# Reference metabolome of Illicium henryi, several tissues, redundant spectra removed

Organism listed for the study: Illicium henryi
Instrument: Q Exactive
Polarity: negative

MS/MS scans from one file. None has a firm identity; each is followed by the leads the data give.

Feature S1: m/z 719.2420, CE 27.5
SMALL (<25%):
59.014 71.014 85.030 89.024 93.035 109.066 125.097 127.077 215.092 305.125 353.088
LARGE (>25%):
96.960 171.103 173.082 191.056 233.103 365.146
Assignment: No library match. Formula: undetermined. By mass alone: 171.103 C9H15O3-, 125.097 C8H13O-, 59.014 C2H3O2-.

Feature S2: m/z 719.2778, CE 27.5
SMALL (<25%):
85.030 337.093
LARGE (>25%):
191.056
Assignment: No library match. Tentative formulas, best first: C32H47O18- 0.83. By mass alone: 85.030 C4H5O2-.

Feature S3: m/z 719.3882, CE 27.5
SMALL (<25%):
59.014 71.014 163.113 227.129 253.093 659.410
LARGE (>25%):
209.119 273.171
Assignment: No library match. Tentative formulas, best first: C37H59N4O6S2- 0.11. By mass alone: 163.113 C11H15O-, 71.014 C3H3O2-, 59.014 C2H3O2-.

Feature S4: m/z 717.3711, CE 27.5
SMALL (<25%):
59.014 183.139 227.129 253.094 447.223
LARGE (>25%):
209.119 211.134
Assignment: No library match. Tentative formulas, best first: C35H57O15- 0.81. By mass alone: 59.014 C2H3O2-.

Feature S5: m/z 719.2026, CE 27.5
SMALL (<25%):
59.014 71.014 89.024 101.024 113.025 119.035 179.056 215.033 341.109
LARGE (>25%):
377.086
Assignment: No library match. Formula: undetermined. By mass alone: 89.024 C3H5O3-, 71.014 C3H3O2-, 59.014 C2H3O2-.

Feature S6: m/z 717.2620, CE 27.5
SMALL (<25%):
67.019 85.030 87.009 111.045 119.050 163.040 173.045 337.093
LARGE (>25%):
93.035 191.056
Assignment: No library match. Tentative formulas, best first: C32H45O18- 0.79. By mass alone: 93.035 C6H5O-, 87.009 C3H3O3-, 85.030 C4H5O2-. Commonly read as 93.035 (phenolate), though other structures fit.

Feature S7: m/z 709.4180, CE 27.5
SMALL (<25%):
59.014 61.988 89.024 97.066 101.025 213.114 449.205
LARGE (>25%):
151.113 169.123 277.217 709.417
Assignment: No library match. Tentative formulas, best first: C39H57N4O8- 0.15. By mass alone: 169.123 C10H17O2-, 151.113 C10H15O-, 59.014 C2H3O2-.

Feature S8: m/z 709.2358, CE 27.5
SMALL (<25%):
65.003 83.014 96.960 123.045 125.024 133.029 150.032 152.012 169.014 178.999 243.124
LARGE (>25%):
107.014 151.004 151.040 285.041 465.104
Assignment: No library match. Tentative formulas, best first: C33H41O17- 0.86. If right, neutral C33H42O17, [M-H]-. By mass alone: 125.024 C6H5O3-, 123.045 C7H7O2-, 83.014 C4H3O2-.

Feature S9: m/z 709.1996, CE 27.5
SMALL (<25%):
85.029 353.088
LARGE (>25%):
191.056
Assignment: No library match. Tentative formulas, best first: C32H37O18- 0.83. If right, neutral C32H38O18, [M-H]-. By mass alone: 85.029 C4H5O2-.

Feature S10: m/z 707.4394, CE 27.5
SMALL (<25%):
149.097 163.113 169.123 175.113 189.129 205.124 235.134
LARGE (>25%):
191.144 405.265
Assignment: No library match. Tentative formulas, best first: C39H63O11- 0.31; C40H59N4O7- 0.11. By mass alone: 163.113 C11H15O-, 149.097 C10H13O-.

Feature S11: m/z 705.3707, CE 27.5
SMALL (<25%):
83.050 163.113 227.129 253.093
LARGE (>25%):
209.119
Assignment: Ion formula probably C34H57O15-.

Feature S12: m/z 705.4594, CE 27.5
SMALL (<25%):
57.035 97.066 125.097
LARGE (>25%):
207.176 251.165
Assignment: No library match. Tentative formulas, best first: C40H65O10- 0.72; C41H61N4O6- 0.09. If right, neutral C40H66O10, [M-H]-. By mass alone: 125.097 C8H13O-, 97.066 C6H9O-, 57.035 C3H5O-.

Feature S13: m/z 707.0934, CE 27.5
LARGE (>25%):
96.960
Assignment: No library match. Tentative formulas, best first: C30H27O18S- 0.61. If right, neutral C30H28O18S, [M-H]-.

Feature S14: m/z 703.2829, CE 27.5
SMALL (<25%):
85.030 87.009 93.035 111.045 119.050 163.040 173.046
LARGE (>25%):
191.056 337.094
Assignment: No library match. Tentative formulas, best first: C32H47O17- 0.80. By mass alone: 93.035 C6H5O-, 87.009 C3H3O3-. Commonly read as 93.035 (phenolate), though other structures fit.

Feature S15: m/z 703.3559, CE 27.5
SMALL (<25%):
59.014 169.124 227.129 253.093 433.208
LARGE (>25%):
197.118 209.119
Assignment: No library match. Tentative formulas, best first: C34H55O15- 0.58. By mass alone: 169.124 C10H17O2-, 59.014 C2H3O2-.
